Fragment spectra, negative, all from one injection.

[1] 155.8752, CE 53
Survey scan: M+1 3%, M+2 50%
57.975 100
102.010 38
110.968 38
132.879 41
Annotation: Likely inorganic or metal-containing ion. Confidence 0.65. Observed at 1779 s.

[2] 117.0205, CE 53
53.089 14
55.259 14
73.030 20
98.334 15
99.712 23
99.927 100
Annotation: Likely inorganic or metal-containing ion. This scan alone may not settle the call. Confidence 0.78. The spectrum may be mixed. Observed at 1776 s.

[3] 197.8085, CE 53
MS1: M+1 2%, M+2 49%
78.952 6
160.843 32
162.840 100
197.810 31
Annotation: Likely inorganic or metal-containing ion. This scan alone may not settle the call. Confidence 0.78. Observed at 1785 s.

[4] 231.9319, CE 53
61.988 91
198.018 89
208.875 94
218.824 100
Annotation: Likely inorganic or metal-containing ion. Confidence 0.65. Observed at 1779 s.

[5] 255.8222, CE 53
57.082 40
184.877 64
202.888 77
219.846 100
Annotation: Likely inorganic or metal-containing ion. Confidence 0.65. Observed at 1776 s.

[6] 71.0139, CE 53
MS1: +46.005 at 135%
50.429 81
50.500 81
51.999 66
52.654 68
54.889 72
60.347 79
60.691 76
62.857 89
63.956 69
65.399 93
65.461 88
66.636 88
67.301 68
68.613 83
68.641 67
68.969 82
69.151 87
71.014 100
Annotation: Tentative composition C3H3O2-. This ion alone may not settle the call. Much of the strong signal is not assigned to this ion. Observed at 1797 s.

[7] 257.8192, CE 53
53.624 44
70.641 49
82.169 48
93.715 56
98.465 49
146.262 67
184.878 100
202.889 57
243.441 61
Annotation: Likely inorganic or metal-containing ion. This scan alone may not settle the call. Confidence 0.78. Observed at 1779 s.

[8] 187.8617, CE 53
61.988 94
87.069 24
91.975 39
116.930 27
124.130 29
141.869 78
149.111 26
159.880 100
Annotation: Likely inorganic or metal-containing ion. Confidence 0.80. Observed at 1775 s.

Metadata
Sample origin: Rattus norvegicus
MS platform: Thermo Q Exactive Orbitrap
Run details: health: chronic social isolation (depression model); material: serum; treatment: fluoxetine; dose: 15 mg/kg/day; time: 3 weeks treatment; chromatography: HILIC; SeQuant ZIC-HILIC (150 x 2.1mm,5um)
Dataset: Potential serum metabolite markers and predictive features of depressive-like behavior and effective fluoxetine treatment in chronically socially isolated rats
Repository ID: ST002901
